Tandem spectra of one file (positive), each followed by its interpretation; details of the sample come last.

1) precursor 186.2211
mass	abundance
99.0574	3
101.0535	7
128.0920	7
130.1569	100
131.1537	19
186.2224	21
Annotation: Composition C12H28N+; not identified further. A better scan would help confirm this. Some main peaks are unassigned, so the spectrum may be mixed. tR 7.4 min.

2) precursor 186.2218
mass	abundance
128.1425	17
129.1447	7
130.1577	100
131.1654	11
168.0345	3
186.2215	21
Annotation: Small ions: 130.1577 C8H20N+, 128.1425 C8H18N+. tR 7.5 min.

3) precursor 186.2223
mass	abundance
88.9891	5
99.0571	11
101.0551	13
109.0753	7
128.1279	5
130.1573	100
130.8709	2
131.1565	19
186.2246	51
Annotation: No confident match or formula. tR 7.6 min.

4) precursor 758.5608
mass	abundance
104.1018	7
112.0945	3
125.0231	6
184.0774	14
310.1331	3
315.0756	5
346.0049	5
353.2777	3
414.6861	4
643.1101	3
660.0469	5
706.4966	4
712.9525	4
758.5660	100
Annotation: Best ion formula, uncertain: C42H81NO8P+. tR 7.6 min.

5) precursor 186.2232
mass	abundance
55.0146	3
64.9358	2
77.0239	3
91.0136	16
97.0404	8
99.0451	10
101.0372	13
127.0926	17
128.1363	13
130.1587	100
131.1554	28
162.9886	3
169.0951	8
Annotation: Small ions: 130.1587 C8H20N+. tR 7.7 min.

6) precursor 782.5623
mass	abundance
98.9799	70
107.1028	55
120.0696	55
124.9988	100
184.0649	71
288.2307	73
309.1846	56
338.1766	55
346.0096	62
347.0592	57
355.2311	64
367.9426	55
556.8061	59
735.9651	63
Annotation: Probably PC 36:4, C44H80NO8P, as [M+H]+. tR 7.8 min.

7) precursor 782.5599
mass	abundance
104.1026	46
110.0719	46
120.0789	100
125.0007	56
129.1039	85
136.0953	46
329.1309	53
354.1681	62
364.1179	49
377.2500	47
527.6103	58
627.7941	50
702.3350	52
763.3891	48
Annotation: Best ion formula, uncertain: C44H81NO8P+. A better scan would help confirm this. tR 7.8 min.

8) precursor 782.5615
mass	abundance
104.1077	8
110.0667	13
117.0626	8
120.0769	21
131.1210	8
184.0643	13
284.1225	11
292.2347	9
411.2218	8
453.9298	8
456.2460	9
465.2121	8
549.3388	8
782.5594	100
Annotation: Best ion formula, uncertain: C44H81NO8P+. A better scan would help confirm this. tR 7.9 min.

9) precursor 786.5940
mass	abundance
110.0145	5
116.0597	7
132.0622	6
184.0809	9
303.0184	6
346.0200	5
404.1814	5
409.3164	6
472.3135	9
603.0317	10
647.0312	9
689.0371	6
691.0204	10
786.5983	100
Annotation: Best ion formula, uncertain: C44H85NO8P+. A better scan would help confirm this. tR 8.0 min.

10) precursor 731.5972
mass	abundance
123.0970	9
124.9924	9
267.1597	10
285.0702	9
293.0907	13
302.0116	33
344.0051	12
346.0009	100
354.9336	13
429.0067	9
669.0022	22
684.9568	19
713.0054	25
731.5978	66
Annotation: Best ion formula, uncertain: C41H84N2O6P+. A better scan would help confirm this. tR 8.0 min.

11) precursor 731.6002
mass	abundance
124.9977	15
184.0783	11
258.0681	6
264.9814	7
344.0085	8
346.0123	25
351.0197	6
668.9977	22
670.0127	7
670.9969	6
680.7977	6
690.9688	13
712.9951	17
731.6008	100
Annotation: Best ion formula, uncertain: C41H84N2O6P+. tR 8.2 min.

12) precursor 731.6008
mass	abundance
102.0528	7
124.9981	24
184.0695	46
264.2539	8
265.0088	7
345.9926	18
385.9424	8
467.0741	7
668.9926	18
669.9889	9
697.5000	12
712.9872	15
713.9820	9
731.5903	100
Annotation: Best ion formula, uncertain: C41H84N2O6P+. tR 8.3 min.

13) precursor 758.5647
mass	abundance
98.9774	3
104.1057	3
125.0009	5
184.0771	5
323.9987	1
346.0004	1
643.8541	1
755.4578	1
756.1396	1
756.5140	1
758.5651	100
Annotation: Probably PC 34:2, C42H80NO8P, as [M+H]+. tR 8.3 min.

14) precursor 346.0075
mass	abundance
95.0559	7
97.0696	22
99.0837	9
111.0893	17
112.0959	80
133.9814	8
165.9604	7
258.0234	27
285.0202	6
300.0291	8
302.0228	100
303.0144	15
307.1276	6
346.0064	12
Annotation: Best ion formula, uncertain: C15H9NO7P+. May be an in-source fragment. Some main peaks are unassigned, so the spectrum may be mixed. tR 8.3 min.

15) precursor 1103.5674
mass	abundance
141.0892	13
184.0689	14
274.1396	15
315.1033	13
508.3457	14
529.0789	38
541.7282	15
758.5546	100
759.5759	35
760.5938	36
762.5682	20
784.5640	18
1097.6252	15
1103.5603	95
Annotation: Not annotated. tR 8.3 min.

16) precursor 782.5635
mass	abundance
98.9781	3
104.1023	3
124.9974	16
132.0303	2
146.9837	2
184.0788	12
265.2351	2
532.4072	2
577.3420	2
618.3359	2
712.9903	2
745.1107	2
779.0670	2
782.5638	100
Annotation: Best ion formula, uncertain: C44H81NO8P+. tR 8.4 min.

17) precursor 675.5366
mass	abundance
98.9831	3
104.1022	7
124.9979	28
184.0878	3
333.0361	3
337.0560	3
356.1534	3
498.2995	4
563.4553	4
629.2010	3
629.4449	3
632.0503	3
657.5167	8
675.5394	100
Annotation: Ion C37H76N2O6P+, likely [M+H]+ of C37H75N2O6P; structure open. Class: Sphingolipids. Confidence 0.75. tR 8.5 min.
Peaks: 98.9831 = H4O4P+; 124.9979 = C4HN2O3+; 563.4553 = C35H64O3P+ (C2H12N2O3 lost); 675.5394 = C37H76N2O6P+ (precursor)

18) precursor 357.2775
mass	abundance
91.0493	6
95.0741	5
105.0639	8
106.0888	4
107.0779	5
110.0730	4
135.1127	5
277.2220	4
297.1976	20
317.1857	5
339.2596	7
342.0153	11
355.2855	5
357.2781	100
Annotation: No annotation. tR 8.5 min.

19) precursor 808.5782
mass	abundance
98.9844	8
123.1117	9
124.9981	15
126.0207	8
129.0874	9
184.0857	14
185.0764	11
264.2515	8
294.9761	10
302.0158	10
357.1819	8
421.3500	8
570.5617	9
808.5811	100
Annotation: Best ion formula, uncertain: C46H83NO8P+. A better scan would help confirm this. tR 8.5 min.

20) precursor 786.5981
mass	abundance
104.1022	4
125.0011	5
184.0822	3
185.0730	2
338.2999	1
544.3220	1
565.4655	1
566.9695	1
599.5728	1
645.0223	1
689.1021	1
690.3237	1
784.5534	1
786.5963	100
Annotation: Best ion formula, uncertain: C44H85NO8P+. A better scan would help confirm this. tR 8.6 min.

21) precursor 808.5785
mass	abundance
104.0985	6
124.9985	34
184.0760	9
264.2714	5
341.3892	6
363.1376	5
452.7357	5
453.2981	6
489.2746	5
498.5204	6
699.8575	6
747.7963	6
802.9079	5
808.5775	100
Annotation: Best ion formula, uncertain: C44H84NNaO8P+. Another ion of the same compound would help confirm this. tR 8.6 min.

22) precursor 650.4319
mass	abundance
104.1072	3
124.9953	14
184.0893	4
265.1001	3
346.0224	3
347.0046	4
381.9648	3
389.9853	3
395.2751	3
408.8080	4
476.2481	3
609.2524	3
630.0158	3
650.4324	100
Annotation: Best ion formula, uncertain: C33H65NO9P+. A better scan would help confirm this. tR 8.8 min.

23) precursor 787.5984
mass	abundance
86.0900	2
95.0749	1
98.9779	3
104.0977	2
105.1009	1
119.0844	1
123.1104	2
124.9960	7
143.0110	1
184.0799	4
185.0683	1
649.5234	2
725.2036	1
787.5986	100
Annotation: Best ion formula, uncertain: C44H85NO8P+. What was isolated is the M+1 isotope of that ion. tR 8.8 min.

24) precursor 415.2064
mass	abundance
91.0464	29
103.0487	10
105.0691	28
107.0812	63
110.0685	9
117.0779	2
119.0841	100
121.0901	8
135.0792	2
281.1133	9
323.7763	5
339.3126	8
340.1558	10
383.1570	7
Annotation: Composition C22H32NaO6+; not identified further. A better scan would help confirm this. Confidence 0.93. tR 8.8 min.
Peaks: 105.0691 = C8H9+; 119.0841 = C9H11+; 281.1133 = C16H18NaO3+ (C6H14O3 lost)

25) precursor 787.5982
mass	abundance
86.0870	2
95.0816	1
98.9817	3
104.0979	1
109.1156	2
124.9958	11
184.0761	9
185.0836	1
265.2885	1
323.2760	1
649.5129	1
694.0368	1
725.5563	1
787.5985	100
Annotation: Best ion formula, uncertain: C44H85NO8P+. What was isolated is the M+1 isotope of that ion. tR 8.9 min.

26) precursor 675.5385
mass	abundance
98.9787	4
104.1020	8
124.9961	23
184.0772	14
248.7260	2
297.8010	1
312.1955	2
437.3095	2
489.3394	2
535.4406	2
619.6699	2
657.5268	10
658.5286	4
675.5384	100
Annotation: Composition C37H76N2O6P+; not identified further. tR 9.0 min.

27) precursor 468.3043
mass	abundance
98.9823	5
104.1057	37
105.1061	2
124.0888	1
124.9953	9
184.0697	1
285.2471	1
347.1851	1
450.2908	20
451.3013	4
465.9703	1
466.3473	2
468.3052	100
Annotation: Best ion formula, uncertain: C22H47NO7P+. Class: Glycerophospholipids. A better scan would help confirm this. Confidence 0.86. tR 9.0 min.
Peaks: 104.1057 = C5H14NO+; 468.3052 = C22H47NO7P+ (precursor)

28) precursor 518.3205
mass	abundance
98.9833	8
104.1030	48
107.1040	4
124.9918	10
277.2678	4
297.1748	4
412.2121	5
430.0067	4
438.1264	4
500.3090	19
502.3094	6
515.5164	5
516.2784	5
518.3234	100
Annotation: Best ion formula, uncertain: C26H49NO7P+. tR 9.1 min.

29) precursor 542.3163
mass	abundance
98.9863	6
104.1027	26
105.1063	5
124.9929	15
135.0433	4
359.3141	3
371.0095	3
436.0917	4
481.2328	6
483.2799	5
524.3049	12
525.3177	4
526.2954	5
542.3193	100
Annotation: Composition C28H49NO7P+; not identified further. A better scan would help confirm this. tR 9.1 min.

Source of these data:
Sample origin: Homo sapiens
Mass spectrometer: micrOTOF-Q II
Dataset: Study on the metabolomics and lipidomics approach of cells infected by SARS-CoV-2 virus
Keywords: mass spectrometry, metabolomics, lipidomics, SARS-CoV-2
Repository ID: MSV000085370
